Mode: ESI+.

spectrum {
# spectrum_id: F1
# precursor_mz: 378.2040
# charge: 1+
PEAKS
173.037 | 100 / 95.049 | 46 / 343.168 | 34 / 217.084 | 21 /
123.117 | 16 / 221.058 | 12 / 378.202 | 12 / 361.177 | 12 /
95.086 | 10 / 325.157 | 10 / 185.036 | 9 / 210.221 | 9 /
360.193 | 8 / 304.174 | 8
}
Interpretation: Neutral losses: NH3 to 361.177, H2O + NH3 to 343.168. Ranked ion formulas (unconfirmed): C17H33NO6P+ (78% of fragment height). Assuming C17H33NO6P+: fragments: 361.177 C17H30O6P+, 360.193 C17H31NO5P+, 343.168 C17H28O5P+, 325.157 C17H26O4P+, 221.058 C8H14O5P+, 217.084 C6H18O6P+, 210.221 C14H28N+, 185.036 C8H10O3P+, 173.037 C7H10O3P+, 123.117 C9H15+, 95.086 C7H11+, 95.049 C6H7O+. Retention time: 1155 s.

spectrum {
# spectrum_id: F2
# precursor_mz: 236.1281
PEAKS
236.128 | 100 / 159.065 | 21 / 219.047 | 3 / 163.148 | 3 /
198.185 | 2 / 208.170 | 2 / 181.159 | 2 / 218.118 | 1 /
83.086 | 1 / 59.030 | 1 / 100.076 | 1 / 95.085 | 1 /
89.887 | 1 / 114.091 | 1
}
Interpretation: Tentative composition C13H18NO3+. Another ion of the same compound would help confirm this. Retention time: 1158 s.

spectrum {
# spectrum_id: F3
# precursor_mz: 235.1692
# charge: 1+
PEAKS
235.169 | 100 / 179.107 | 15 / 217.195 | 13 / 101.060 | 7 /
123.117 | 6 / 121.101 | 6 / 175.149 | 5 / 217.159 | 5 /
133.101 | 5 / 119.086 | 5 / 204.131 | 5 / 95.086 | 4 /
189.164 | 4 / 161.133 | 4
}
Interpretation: Likely formula C15H22O2 ([M+H]+, ion C15H23O2+). Retention time: 1159 s.
Ranked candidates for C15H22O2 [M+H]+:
- 3,5-Ditert-butyl-4-hydroxybenzaldehyde, CC(C)(C)c1cc(C=O)cc(C(C)(C)C)c1O, p=16%
- 3,5-Di-tert-butylsalicylaldehyde, CC(C)(C)c1cc(C=O)c(O)c(C(C)(C)C)c1, p=4%
- 3,5-Di-tert-butylbenzoic acid, CC(C)(C)c1cc(C(=O)O)cc(C(C)(C)C)c1, p=3%
- other, p=77%
Annotated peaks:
- 235.169: precursor
- 217.159: C15H21O+ (H2O lost)
- 189.164: C14H21+ (CH2O2 lost)
- 179.107: C11H15O2+ (C4H8 lost)
- 175.149: C13H19+ (C2H4O2 lost)
- 161.133: C12H17+ (C3H6O2 lost)
- 133.101: C10H13+
- 123.117: C9H15+
- 119.086: C9H11+
- 101.060: C5H9O2+
- 95.086: C7H11+

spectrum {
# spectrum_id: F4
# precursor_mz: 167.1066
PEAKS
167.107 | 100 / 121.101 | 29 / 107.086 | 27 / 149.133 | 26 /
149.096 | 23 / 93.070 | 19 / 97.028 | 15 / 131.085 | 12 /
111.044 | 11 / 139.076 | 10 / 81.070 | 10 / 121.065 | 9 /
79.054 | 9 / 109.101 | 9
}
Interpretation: Likely formula C10H14O2 ([M+H]+, ion C10H15O2+). Retention time: 1162 s.
Annotated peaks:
- 167.107: precursor
- 149.096: C10H13O+ (H2O lost)
- 139.076: C8H11O2+ (C2H4 lost)
- 131.085: C10H11+ (2 H2O lost)
- 121.065: C8H9O+ (C2H6O lost)
- 111.044: C6H7O2+ (C4H8 lost)
- 109.101: C8H13+ (C2H2O2 lost)
- 107.086: C8H11+ (C2H4O2 lost)
- 97.028: C5H5O2+ (C5H10 lost)
- 93.070: C7H9+ (C3H6O2 lost)
- 81.070: C6H9+ (C4H6O2 lost)
- 79.054: C6H7+ (C4H8O2 lost)

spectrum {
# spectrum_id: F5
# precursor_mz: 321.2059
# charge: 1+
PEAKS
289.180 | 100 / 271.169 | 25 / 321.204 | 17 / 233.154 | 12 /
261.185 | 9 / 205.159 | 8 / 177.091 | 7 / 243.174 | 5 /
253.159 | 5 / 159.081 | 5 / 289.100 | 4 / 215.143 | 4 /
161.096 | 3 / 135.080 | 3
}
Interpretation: Likely formula C19H28O4 ([M+H]+, ion C19H29O4+). Retention time: 1176 s.
Annotated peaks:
- 321.204: precursor
- 289.180: C18H25O3+ (CH4O lost)
- 271.169: C18H23O2+ (CH6O2 lost)
- 261.185: C17H25O2+ (C2H4O2 lost)
- 253.159: C18H21O+ (CH8O3 lost)
- 243.174: C17H23O+ (C2H6O3 lost)
- 233.154: C15H21O2+ (C4H8O2 lost)
- 205.159: C14H21O+
- 177.091: C11H13O2+
- 159.081: C11H11O+

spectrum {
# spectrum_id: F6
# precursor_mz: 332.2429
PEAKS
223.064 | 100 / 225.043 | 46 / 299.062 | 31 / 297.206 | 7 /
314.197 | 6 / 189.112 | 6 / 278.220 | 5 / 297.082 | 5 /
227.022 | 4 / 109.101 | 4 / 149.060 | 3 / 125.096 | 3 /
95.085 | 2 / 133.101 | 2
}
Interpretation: Likely siloxane background ion. Retention time: 1190 s.

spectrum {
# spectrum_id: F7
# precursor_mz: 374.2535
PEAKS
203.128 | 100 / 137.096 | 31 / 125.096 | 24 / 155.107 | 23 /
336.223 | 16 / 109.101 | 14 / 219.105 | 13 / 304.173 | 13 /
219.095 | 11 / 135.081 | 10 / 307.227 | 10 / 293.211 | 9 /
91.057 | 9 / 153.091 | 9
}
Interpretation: Likely formula C19H32O6 ([M+NH4]+, ion C19H36NO6+). Retention time: 1191 s.
Annotated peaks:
- 293.211: C18H29O3+ (CH7NO3 lost)
- 203.128: C10H19O4+
- 155.107: C9H15O2+
- 153.091: C9H13O2+
- 137.096: C9H13O+
- 135.081: C9H11O+
- 125.096: C8H13O+
- 109.101: C8H13+

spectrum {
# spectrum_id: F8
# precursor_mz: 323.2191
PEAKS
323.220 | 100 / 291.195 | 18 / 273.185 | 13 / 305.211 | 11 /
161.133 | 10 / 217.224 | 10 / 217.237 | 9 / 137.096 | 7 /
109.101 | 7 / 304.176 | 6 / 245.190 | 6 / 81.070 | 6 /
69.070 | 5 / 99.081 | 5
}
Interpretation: Composition C17H32NaO4+; not identified further. Another ion of the same compound would help confirm this. Retention time: 1213 s.

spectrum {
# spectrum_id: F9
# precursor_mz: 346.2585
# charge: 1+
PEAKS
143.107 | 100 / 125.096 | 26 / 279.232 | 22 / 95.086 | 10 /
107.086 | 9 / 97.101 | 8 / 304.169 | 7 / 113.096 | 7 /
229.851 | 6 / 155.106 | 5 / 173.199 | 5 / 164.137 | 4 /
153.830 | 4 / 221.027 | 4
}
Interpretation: Likely formula C18H32O5 ([M+NH4]+, ion C18H36NO5+). Retention time: 1215 s.
Annotated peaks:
- 155.106: C9H15O2+
- 143.107: C8H15O2+
- 125.096: C8H13O+
- 113.096: C7H13O+
- 107.086: C8H11+
- 97.101: C7H13+
- 95.086: C7H11+

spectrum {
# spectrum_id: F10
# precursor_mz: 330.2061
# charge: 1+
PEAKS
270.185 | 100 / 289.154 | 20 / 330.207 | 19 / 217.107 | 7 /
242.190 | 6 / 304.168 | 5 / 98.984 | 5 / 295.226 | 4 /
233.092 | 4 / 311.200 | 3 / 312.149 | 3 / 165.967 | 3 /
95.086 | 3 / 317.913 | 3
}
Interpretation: Tentative composition C20H28NO3+. Another ion of the same compound would help confirm this. Retention time: 1236 s.
Annotated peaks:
- 330.207: precursor
- 270.185: C18H24NO+ (C2H4O2 lost)
- 242.190: C17H24N+ (C3H4O3 lost)

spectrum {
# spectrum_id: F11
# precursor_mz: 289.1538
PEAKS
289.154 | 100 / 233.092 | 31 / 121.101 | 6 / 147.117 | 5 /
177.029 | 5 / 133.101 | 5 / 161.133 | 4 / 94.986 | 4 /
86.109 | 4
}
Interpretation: [M+Na]+ of C12H27O4P; best candidate, uncertain: Triisobutyl phosphate, CC(C)COP(=O)(OCC(C)C)OCC(C)C. Retention time: 1237 s.
Ranked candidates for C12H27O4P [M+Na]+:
- Triisobutyl phosphate, CC(C)COP(=O)(OCC(C)C)OCC(C)C, p=70%
- other, p=30%
Annotated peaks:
- 289.154: precursor
- 233.092: C8H19NaO4P+ (C4H8 lost)
- 177.029: C4H11NaO4P+
- 147.117: C11H15+
- 133.101: C10H13+

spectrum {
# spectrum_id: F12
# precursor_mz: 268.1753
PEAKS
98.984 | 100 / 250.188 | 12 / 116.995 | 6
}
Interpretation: [M+H]+ of C12H27O4P; best candidate, uncertain: Tributyl phosphate, CCCCOP(=O)(OCCCC)OCCCC. The selected precursor is its M+1 isotope peak. Retention time: 1239 s.

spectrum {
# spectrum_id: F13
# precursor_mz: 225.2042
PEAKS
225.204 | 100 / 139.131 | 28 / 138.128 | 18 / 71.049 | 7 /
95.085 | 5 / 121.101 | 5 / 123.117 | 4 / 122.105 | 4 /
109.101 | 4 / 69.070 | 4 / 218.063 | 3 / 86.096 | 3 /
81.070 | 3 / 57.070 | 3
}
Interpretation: Low-mass fragments fit 86.096 C5H12N+. Retention time: 1266 s.

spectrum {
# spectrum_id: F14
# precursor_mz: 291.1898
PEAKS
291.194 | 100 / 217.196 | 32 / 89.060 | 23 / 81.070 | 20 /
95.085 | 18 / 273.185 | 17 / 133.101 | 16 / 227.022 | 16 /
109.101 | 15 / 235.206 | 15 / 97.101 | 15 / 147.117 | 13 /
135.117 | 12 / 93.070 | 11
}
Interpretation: Low-mass fragments fit 147.117 C11H15+, 135.117 C10H15+, 133.101 C10H13+, 109.101 C8H13+, 97.101 C7H13+, 95.085 C7H11+, 93.070 C7H9+, 89.060 C4H9O2+, 81.070 C6H9+. Commonly read as 89.060 (polyethylene glycol unit), though other structures fit. Retention time: 1270 s.

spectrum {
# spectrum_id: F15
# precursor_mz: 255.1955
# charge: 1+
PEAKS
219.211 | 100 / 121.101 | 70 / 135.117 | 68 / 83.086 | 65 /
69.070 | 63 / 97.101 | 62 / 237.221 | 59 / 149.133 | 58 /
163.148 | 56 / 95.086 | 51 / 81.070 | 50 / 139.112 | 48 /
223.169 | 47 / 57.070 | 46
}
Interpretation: Composition C15H27O3+; not identified further. Retention time: 1276 s.
Annotated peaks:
- 223.169: C14H23O2+ (CH4O lost)
- 163.148: C12H19+ (C3H8O3 lost)
- 149.133: C11H17+
- 139.112: C9H15O+
- 135.117: C10H15+
- 97.101: C7H13+
- 95.086: C7H11+
- 83.086: C6H11+
- 81.070: C6H9+
- 69.070: C5H9+
- 57.070: C4H9+

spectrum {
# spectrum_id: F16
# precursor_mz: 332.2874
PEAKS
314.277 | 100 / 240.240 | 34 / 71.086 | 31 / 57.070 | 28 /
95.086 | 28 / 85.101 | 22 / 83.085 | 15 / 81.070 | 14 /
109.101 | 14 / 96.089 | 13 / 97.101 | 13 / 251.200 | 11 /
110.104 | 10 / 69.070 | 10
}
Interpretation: Tentative composition C19H39O4+. The selected precursor is its M+1 isotope peak. Retention time: 1324 s.

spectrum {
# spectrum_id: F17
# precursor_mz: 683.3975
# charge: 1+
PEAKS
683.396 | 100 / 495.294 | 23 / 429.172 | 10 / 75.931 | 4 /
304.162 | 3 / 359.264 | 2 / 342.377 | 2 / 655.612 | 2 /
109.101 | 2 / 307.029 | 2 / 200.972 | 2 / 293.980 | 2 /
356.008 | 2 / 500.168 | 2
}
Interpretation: Likely formula C34H60O12 ([M+Na]+, ion C34H60NaO12+). Another ion of the same compound would help confirm this. Retention time: 1343 s.
Annotated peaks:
- 683.396: precursor
- 495.294: C25H44NaO8+
- 307.029: C10H11O11+
- 109.101: C8H13+

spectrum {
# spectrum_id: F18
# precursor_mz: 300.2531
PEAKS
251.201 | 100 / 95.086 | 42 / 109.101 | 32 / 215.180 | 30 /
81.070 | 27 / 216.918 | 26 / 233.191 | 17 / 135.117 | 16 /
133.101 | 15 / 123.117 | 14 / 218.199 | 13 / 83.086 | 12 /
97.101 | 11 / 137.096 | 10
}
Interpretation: Tentatively the lipid FA 16:2;O methyl ester (C17H30O3, [M+NH4]+). Retention time: 1353 s.
Annotated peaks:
- 251.201: C16H27O2+ (CH7NO lost)
- 233.191: C16H25O+ (CH9NO2 lost)
- 215.180: C16H23+ (CH11NO3 lost)
- 137.096: C9H13O+
- 135.117: C10H15+
- 133.101: C10H13+
- 123.117: C9H15+
- 109.101: C8H13+
- 97.101: C7H13+
- 95.086: C7H11+
- 83.086: C6H11+
- 81.070: C6H9+

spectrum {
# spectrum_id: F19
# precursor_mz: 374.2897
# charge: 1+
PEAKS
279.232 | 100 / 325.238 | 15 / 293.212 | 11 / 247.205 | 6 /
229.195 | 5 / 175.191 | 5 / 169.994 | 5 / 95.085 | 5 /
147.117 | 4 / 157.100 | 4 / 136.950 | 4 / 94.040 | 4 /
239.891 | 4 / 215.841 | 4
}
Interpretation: Tentative composition C20H40NO5+. Retention time: 1361 s.
Annotated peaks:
- 325.238: C19H33O4+ (CH7NO lost)
- 293.212: C18H29O3+ (C2H11NO2 lost)
- 279.232: C18H31O2+ (C2H9NO3 lost)
- 229.195: C17H25+
- 147.117: C11H15+
- 95.085: C7H11+

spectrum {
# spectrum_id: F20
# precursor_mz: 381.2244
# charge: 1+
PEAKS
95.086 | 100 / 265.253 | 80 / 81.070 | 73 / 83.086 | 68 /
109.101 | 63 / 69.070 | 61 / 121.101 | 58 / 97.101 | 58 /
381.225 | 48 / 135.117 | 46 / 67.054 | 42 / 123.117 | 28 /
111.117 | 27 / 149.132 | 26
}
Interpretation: Low-mass fragments fit 149.132 C11H17+, 135.117 C10H15+, 123.117 C9H15+, 111.117 C8H15+, 109.101 C8H13+, 97.101 C7H13+, 95.086 C7H11+, 83.086 C6H11+, 81.070 C6H9+, 69.070 C5H9+, 67.054 C5H7+. Ranked ion formulas (unconfirmed): C19H34NaO6+ (100% of fragment height). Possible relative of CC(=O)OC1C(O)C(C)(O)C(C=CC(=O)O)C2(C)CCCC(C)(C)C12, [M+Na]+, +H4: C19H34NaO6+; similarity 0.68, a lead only. Retention time: 1374 s.

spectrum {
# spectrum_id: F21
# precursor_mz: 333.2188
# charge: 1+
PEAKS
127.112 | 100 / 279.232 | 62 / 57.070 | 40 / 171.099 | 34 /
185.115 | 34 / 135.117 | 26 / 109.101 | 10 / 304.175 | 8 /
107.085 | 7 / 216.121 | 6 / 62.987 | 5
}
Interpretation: Low-mass fragments fit 135.117 C10H15+, 127.112 C8H15O+, 109.101 C8H13+, 107.085 C8H11+, 57.070 C4H9+. Retention time: 1378 s.

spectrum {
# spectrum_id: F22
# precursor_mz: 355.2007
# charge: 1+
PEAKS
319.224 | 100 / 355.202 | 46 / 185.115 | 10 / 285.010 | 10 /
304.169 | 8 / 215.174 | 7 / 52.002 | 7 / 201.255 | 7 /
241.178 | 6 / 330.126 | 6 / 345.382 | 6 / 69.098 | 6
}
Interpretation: Neutral losses: HCl to 319.224. Retention time: 1378 s.

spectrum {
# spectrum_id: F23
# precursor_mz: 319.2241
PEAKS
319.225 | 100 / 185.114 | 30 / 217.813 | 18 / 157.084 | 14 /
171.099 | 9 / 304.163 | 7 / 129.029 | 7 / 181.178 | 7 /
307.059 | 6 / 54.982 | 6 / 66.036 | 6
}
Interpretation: Tentative composition C18H32NaO3+. Another ion of the same compound would help confirm this. Retention time: 1379 s.

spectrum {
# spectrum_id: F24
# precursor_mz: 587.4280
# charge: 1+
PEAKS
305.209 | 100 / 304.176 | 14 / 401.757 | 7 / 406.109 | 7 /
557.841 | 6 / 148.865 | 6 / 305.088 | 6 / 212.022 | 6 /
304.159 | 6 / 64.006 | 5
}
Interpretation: Tentative composition C34H60NaO6+. Another ion of the same compound would help confirm this. Retention time: 1383 s.
Annotated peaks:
- 305.209: C17H30NaO3+

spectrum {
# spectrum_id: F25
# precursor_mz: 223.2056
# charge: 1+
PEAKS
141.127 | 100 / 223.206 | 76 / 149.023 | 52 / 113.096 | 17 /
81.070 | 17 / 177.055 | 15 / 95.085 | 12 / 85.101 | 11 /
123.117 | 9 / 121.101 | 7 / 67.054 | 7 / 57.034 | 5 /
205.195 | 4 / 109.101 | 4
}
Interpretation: Likely formula C15H26O ([M+H]+, ion C15H27O+). Retention time: 1384 s.
Ranked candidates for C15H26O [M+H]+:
- CCCCCCC(=O)C=CC1CCCCC1 (in silico), p=7%
- pentadeca-12,14-dien-7-one, C=CC=CCCCCC(=O)CCCCCC, p=4%
- other, p=89%
Annotated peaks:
- 223.206: precursor
- 205.195: C15H25+ (H2O lost)
- 141.127: C9H17O+ (C6H10 lost)
- 123.117: C9H15+
- 113.096: C7H13O+
- 95.085: C7H11+
- 85.101: C6H13+
- 81.070: C6H9+
- 67.054: C5H7+
- 57.034: C3H5O+

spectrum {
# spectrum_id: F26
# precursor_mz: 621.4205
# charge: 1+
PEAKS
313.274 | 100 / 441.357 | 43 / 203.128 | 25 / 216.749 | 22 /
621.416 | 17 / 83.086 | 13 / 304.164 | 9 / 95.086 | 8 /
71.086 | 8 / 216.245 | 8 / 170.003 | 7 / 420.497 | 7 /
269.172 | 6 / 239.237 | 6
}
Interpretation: Neutral losses: C6H12O6 to 441.357. Ranked ion formulas (unconfirmed): C32H61O11+ (55% of fragment height). If right, neutral C32H60O11, [M+H]+. Assuming C32H61O11+: fragments: 441.357 C26H49O5+, 313.274 C19H37O3+, 239.237 C16H31O+, 203.128 C10H19O4+, 95.086 C7H11+, 83.086 C6H11+, 71.086 C5H11+. Retention time: 1389 s.

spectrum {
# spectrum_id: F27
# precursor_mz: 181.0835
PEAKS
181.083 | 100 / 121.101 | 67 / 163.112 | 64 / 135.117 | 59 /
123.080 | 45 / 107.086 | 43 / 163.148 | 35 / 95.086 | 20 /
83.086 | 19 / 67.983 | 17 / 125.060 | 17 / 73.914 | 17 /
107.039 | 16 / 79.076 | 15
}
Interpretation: Tentative composition C8H14NaO3+. This spectrum alone may not be enough to confirm it. Retention time: 1396 s.

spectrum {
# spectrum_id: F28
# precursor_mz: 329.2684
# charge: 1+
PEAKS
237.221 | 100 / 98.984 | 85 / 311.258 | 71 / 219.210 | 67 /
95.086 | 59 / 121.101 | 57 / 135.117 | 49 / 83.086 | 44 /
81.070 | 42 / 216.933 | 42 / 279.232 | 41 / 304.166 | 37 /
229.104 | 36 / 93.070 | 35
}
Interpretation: Likely formula C19H36O4 ([M+H]+, ion C19H37O4+). Class: Glycerolipids. Retention time: 1407 s.
Annotated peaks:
- 311.258: C19H35O3+ (H2O lost)
- 279.232: C18H31O2+ (CH6O2 lost)
- 237.221: C16H29O+ (C3H8O3 lost)
- 219.210: C16H27+
- 135.117: C10H15+
- 95.086: C7H11+
- 93.070: C7H9+
- 83.086: C6H11+
- 81.070: C6H9+

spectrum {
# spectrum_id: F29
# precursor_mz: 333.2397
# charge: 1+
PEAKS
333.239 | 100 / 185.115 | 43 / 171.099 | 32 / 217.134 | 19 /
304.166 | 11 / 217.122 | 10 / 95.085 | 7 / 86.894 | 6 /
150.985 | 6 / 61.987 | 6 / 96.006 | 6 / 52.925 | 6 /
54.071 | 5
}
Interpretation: Tentative composition C19H34NaO3+. Another ion of the same compound would help confirm this. Retention time: 1407 s.
Annotated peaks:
- 333.239: precursor
- 185.115: C8H18NaO3+
- 171.099: C7H16NaO3+
- 95.085: C7H11+

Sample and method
Listed for the study as a whole: Synechococcus, environmental samples
Acquired on: Q Exactive HF
Preparation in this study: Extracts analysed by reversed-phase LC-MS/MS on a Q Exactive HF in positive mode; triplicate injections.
Method: positive mode LC-MS/MS, Q Exactive HF
Material: algae extract
Study: DOM Interlab-LCMS 2021 - Lab24
Repository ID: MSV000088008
